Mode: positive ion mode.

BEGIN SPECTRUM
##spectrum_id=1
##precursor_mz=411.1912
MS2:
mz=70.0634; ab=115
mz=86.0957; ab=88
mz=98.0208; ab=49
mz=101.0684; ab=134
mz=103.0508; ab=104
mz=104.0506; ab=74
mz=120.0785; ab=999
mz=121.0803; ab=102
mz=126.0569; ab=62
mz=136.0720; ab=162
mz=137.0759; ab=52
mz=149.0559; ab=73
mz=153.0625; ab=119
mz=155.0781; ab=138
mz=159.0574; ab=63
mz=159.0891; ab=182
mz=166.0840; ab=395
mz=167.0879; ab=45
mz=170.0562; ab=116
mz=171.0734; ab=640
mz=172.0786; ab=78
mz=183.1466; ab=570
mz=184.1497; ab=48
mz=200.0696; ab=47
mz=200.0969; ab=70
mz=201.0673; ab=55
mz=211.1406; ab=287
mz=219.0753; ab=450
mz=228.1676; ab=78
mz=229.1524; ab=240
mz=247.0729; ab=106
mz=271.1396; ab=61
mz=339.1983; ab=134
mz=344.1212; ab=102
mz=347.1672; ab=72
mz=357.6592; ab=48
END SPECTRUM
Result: Tentatively COc1cc(C=CC(=O)NCCCCNC(=O)C=Cc2ccc(O)cc2)ccc1O (C23H26N2O5, [M+H]+). Class: Cinnamic acids and derivatives. This scan alone may not settle the call. Confidence 0.65. Eluted at 3.7 min.
Chance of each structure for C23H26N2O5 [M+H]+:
COc1cc(C=CC(=O)NCCCCNC(=O)C=Cc2ccc(O)cc2)ccc1O (65%)
Coumaroyl feruloylputrescine, COc1cc(C=CC(=O)N(CCCCN)C(=O)C=Cc2ccc(O)cc2)ccc1O (3%)
other (32%)
Assigned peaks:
247.0729 = C17H11O2+
229.1524 = C11H21N2O3+
219.0753 = C11H11N2O3+
211.1406 = C11H19N2O2+
201.0673 = C16H9+
200.0696 = C12H10NO2+
183.1466 = C10H19N2O+
171.0734 = C7H11N2O3+
166.0840 = C9H12NO2+
159.0891 = C10H11N2+
149.0559 = C4H9N2O4+
120.0785 = C8H10N+
104.0506 = C7H6N+
103.0508 = C3H7N2O2+
101.0684 = C4H9N2O+
86.0957 = C5H12N+
70.0634 = C4H8N+

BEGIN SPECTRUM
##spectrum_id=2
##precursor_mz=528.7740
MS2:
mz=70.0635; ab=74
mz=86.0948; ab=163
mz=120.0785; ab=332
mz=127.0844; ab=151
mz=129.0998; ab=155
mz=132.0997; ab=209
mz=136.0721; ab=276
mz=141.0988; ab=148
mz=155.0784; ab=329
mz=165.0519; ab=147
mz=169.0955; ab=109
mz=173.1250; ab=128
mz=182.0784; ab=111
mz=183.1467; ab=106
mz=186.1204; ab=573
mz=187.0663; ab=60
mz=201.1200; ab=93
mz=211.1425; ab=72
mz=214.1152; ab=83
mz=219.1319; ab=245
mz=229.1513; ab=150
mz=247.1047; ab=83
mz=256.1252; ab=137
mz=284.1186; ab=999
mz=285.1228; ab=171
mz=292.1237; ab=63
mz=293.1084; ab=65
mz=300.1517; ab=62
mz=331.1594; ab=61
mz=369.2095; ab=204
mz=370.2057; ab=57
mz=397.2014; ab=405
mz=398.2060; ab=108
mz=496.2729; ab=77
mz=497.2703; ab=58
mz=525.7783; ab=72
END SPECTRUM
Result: Fragments with one fitting formula: 86.0948 C5H12N+, 70.0635 C4H8N+. Eluted at 3.7 min.

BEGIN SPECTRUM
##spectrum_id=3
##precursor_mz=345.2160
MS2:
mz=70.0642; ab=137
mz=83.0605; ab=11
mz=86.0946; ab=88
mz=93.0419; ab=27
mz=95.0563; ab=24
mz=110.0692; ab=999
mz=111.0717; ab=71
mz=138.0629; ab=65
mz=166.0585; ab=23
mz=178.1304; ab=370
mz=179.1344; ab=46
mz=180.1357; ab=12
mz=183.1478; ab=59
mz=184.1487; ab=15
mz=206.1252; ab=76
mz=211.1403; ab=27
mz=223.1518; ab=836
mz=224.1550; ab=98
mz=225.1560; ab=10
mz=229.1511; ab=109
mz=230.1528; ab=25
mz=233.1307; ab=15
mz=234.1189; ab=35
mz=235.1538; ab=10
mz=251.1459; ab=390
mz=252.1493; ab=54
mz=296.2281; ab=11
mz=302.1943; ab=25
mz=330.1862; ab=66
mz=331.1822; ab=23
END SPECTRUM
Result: Probably not a sample metabolite as such: magnesium adduct ion, MgC13H34N2O5Na+. Confidence 0.51. Eluted at 3.8 min.

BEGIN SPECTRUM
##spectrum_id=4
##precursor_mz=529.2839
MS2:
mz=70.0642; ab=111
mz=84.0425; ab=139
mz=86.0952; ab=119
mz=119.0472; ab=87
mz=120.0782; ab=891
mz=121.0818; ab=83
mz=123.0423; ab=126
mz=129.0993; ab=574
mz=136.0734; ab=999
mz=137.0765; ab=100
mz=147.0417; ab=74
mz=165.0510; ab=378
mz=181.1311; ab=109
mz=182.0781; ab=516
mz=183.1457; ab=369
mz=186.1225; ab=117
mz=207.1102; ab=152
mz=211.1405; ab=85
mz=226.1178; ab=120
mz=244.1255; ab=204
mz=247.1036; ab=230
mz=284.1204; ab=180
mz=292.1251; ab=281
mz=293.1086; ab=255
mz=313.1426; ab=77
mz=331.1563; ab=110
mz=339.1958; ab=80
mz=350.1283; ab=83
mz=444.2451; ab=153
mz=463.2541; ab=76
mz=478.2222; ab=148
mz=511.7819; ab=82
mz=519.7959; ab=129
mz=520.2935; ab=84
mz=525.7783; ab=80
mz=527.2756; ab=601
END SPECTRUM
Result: Fragments with one fitting formula: 86.0952 C5H12N+, 70.0642 C4H8N+. Eluted at 3.8 min.

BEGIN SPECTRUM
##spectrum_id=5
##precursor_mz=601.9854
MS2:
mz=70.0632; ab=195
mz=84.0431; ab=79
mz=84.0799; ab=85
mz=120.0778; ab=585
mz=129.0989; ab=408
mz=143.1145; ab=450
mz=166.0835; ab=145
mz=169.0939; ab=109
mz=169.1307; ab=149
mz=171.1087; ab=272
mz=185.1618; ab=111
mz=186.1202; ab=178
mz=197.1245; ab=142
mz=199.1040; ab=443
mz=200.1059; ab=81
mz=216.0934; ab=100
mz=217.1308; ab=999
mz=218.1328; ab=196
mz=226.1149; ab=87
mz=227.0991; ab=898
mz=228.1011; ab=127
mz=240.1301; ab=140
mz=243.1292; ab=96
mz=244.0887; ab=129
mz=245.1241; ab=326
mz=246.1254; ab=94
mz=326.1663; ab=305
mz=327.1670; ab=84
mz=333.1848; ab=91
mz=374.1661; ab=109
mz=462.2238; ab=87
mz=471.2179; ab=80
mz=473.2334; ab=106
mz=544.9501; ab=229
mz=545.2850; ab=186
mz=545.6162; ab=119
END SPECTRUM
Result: Fragments with one fitting formula: 84.0799 C5H10N+, 70.0632 C4H8N+. Eluted at 3.8 min.

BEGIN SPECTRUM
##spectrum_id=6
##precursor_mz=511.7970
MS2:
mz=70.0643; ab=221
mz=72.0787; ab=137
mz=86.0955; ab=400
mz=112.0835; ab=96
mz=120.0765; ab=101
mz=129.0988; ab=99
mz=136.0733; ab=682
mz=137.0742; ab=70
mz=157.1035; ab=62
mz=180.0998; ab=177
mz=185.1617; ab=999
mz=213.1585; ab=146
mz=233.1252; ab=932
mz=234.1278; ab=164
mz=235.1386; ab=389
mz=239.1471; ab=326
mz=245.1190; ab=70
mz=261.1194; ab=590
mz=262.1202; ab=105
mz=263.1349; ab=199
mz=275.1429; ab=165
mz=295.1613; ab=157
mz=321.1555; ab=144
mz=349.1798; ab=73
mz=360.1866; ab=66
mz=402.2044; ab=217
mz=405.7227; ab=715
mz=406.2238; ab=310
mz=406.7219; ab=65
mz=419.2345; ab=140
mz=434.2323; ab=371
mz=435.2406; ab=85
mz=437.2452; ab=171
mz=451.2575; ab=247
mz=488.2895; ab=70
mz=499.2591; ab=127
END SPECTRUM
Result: Fragments with one fitting formula: 86.0955 C5H12N+, 72.0787 C4H10N+, 70.0643 C4H8N+. Eluted at 3.8 min.

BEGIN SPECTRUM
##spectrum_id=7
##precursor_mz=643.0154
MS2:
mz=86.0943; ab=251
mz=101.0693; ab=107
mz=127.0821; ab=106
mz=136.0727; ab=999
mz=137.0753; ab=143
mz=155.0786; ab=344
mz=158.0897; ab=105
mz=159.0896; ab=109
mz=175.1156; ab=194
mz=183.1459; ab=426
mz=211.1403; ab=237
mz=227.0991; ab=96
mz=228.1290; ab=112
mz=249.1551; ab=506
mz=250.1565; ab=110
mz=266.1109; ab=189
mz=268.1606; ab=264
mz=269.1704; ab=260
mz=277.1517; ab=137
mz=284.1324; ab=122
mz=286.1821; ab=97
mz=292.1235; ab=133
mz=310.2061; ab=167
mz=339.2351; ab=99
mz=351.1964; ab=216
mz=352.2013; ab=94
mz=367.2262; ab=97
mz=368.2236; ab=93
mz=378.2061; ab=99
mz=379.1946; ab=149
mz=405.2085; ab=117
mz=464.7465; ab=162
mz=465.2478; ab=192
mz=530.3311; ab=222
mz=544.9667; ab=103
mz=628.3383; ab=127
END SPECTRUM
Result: Fragments with one fitting formula: 101.0693 C4H9N2O+, 86.0943 C5H12N+. Eluted at 3.8 min.

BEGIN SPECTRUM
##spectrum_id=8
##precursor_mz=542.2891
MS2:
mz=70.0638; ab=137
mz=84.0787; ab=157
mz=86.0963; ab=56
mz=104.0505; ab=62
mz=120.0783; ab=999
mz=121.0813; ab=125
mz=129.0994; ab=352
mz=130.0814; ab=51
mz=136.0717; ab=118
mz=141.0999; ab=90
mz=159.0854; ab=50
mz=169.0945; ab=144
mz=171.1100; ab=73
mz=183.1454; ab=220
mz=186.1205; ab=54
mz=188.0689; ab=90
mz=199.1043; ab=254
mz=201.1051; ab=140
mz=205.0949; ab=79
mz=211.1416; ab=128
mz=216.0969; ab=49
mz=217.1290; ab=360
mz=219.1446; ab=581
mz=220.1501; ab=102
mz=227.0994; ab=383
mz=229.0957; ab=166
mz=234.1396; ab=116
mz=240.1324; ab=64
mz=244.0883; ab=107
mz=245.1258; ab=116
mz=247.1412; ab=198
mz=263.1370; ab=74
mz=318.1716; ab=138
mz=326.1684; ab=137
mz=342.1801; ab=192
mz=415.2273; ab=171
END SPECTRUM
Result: Fragments with one fitting formula: 86.0963 C5H12N+, 84.0787 C5H10N+, 70.0638 C4H8N+. Eluted at 3.9 min.

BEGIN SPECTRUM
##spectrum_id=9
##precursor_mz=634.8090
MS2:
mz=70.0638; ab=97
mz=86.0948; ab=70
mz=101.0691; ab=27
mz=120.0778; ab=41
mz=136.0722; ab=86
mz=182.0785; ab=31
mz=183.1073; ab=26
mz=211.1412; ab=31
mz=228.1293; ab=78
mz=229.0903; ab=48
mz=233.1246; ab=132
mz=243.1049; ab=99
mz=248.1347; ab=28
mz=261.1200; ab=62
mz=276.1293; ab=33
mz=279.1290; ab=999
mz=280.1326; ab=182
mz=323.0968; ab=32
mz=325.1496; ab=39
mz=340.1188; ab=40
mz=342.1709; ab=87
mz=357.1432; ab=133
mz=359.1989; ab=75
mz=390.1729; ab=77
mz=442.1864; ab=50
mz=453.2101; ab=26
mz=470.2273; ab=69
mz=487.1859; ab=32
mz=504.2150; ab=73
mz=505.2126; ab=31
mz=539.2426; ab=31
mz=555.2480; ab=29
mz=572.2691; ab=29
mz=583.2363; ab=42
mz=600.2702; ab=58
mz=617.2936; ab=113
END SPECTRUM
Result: Fragments with one fitting formula: 86.0948 C5H12N+, 70.0638 C4H8N+. Eluted at 3.9 min.

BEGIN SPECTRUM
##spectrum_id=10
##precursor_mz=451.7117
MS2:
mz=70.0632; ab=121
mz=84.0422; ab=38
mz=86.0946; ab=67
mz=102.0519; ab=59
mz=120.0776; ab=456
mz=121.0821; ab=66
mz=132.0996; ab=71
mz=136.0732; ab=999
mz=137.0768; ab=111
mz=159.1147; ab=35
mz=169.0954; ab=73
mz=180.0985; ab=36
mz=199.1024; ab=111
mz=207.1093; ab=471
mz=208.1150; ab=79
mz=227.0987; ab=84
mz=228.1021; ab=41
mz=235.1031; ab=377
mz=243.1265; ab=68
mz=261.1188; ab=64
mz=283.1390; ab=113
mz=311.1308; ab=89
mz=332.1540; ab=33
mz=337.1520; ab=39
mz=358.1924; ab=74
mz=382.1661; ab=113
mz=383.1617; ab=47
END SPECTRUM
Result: Fragments with one fitting formula: 86.0946 C5H12N+, 70.0632 C4H8N+. Eluted at 3.9 min.

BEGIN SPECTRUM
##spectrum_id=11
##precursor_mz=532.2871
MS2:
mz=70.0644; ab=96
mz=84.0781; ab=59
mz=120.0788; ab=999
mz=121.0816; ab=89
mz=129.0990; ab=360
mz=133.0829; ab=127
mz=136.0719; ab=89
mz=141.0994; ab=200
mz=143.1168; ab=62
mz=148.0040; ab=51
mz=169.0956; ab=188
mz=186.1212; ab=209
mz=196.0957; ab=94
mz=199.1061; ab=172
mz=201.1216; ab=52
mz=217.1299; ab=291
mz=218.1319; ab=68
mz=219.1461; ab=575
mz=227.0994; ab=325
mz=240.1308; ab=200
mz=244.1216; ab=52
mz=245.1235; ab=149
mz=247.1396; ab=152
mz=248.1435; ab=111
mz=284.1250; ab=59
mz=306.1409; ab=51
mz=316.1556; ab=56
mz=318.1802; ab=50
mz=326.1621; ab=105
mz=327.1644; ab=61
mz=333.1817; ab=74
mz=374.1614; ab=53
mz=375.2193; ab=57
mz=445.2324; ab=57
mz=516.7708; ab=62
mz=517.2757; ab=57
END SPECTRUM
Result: Ion formula probably C26H46NO8S+. This scan alone may not settle the call. Confidence 0.57. Eluted at 4.0 min.
Chance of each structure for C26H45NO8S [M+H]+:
CC(CCC(=O)NCCS(=O)(=O)O)C1CCC2(O)C3C(O)CC4CC(O)CC(O)C4(C)C3CCC12C (8%)
CC(CCC(=O)NCCS(=O)(=O)O)C1CCC2C3C(O)CC4C(O)C(O)CCC4(C)C3CC(O)C12C (4%)
CCC12CCC(O)CC1C(O)C(O)C1C3CCC(C(C)CCC(=O)NCCS(=O)(=O)O)C3C(O)CC12 (3%)
other (85%)
Assigned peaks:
375.2193 = C19H35O5S+
374.1614 = C17H28NO6S+
326.1621 = C13H28NO6S+
316.1556 = C15H26NO4S+
284.1250 = C17H18NO3+
196.0957 = C10H14NO3+
148.0040 = C4H6NO3S+
120.0788 = C8H10N+
70.0644 = C4H8N+

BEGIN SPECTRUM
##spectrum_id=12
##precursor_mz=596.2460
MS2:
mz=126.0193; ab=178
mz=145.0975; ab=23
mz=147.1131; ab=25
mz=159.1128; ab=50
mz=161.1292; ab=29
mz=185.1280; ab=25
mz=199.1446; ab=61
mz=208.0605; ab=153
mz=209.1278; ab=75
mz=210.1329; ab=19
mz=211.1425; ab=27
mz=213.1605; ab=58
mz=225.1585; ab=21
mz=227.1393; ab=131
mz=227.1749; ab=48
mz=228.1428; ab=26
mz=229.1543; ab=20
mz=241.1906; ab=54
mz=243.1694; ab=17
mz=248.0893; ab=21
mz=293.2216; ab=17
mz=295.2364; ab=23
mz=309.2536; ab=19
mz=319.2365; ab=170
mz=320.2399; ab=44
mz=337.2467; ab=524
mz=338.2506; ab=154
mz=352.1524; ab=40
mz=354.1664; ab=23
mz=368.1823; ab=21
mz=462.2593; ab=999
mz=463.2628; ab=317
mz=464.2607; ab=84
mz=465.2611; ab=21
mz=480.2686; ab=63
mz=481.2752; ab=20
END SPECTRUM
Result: Tentatively 3-Sulfocholyltaurine, CC(CCC(=O)NCCS(=O)(=O)O)C1CCC2C3C(O)CC4CC(OS(=O)(=O)O)CCC4(C)C3CC(O)C12C or a related isomer (C26H45NO10S2, [M+H]+). Class: Steroids and steroid derivatives. Confidence 0.53. Eluted at 4.0 min.
Chance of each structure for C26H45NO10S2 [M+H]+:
3-Sulfocholyltaurine, CC(CCC(=O)NCCS(=O)(=O)O)C1CCC2C3C(O)CC4CC(OS(=O)(=O)O)CCC4(C)C3CC(O)C12C (40%)
CC(CCC(=O)NCCS(=O)(=O)O)C1CCC2C3C(OS(=O)(=O)O)CC4CC(O)CCC4(C)C3CC(O)C12C (13%)
CC(CCC(=O)NCCS(=O)(=O)O)C1CCC2C3C(OS(=O)(=O)O)C(O)C4CC(O)CCC4(C)C3CCC12C (6%)
other (41%)
Assigned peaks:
337.2467 = C24H33O+
319.2365 = C24H31+
241.1906 = C18H25+
227.1393 = C16H19O+
213.1605 = C16H21+
199.1446 = C15H19+

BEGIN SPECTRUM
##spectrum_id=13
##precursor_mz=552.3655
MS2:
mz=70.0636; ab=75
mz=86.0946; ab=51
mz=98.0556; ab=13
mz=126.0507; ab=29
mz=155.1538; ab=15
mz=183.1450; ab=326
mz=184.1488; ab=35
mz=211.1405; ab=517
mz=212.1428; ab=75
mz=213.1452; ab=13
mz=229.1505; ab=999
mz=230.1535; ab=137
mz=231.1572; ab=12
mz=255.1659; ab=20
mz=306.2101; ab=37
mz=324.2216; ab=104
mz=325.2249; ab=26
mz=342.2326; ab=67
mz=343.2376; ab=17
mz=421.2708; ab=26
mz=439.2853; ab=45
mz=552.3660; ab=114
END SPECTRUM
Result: Fragments with one fitting formula: 86.0946 C5H12N+, 70.0636 C4H8N+. Eluted at 4.0 min.

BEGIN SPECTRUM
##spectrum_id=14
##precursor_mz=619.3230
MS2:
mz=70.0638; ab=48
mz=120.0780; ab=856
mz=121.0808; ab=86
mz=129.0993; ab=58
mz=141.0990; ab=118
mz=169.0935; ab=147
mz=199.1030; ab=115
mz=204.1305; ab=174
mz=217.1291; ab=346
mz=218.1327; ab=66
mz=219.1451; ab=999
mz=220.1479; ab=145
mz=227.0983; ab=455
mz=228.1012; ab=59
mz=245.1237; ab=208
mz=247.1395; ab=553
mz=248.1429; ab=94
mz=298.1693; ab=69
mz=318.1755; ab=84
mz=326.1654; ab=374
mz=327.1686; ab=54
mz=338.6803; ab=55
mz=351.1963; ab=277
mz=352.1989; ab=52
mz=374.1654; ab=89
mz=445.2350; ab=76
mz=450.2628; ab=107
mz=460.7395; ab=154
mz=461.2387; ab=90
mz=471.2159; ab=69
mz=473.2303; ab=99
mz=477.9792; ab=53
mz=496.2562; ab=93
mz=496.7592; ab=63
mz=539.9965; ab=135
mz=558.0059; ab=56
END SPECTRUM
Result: Ion formula probably C33H43N6O6+. Confidence 0.69. Eluted at 4.1 min.
Assigned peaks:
374.1654 = C19H24N3O5+
298.1693 = C9H24N5O6+
245.1237 = C9H17N4O4+
217.1291 = C8H17N4O3+
199.1030 = C4H15N4O5+
70.0638 = C4H8N+

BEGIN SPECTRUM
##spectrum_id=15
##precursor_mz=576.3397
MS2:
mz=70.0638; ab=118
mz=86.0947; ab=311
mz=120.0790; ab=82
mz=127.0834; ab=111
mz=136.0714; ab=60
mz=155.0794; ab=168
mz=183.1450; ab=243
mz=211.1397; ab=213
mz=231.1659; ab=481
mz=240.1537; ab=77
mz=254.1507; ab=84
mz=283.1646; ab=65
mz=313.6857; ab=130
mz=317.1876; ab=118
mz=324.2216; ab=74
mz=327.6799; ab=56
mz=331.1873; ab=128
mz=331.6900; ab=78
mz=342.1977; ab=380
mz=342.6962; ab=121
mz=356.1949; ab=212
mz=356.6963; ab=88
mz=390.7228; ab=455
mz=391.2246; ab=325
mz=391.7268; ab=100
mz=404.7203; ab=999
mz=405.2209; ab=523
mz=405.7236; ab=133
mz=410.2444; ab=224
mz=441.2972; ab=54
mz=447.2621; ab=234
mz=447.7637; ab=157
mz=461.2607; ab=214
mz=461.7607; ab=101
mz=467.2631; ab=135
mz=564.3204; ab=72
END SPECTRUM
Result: Fragments with one fitting formula: 86.0947 C5H12N+, 70.0638 C4H8N+. Eluted at 4.1 min.

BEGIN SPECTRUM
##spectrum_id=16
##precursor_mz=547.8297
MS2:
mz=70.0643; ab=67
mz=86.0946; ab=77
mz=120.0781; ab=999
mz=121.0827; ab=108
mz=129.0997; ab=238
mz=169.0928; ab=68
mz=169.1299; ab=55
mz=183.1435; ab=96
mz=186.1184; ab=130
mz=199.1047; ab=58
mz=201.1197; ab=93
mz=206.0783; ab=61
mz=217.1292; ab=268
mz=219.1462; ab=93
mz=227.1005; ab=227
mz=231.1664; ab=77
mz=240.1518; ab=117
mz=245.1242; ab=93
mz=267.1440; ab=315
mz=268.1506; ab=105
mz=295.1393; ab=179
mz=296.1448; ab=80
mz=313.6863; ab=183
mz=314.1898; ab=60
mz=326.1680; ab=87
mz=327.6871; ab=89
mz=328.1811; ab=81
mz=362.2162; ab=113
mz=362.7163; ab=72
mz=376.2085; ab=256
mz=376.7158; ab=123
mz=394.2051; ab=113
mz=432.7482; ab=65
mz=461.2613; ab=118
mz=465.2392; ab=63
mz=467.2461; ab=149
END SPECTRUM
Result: Fragments with one fitting formula: 86.0946 C5H12N+, 70.0643 C4H8N+. Eluted at 4.1 min.

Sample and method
Sample origin: Mus musculus
Instrument: impact
Method: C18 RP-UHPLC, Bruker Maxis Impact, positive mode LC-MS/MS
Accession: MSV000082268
